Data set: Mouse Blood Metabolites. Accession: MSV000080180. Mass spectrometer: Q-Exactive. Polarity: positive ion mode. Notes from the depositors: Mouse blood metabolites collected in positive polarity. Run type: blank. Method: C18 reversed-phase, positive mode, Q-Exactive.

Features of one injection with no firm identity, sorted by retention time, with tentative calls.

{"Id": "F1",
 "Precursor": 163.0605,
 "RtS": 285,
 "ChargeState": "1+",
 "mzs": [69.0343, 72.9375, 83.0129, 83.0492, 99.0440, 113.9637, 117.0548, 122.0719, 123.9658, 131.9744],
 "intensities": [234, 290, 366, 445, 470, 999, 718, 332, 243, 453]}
Composition C6H11O5+; not identified further.

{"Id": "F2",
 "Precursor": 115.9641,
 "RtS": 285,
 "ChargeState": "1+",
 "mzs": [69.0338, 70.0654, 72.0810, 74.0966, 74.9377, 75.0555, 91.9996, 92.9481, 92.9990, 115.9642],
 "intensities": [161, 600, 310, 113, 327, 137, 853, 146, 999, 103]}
No confident match or formula.

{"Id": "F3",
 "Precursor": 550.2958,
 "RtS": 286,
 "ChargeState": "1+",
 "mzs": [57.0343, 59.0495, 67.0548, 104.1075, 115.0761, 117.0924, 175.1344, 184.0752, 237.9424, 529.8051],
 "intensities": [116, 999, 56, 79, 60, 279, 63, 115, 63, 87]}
Fragments with one fitting formula: 115.0761 C6H11O2+, 104.1075 C5H14NO+, 67.0548 C5H7+, 59.0495 C3H7O+, 57.0343 C3H5O+. Ranked ion formulas (unconfirmed): C36H40NO4+ (61% of fragment height); C27H45NNaO9+ (68% of fragment height).
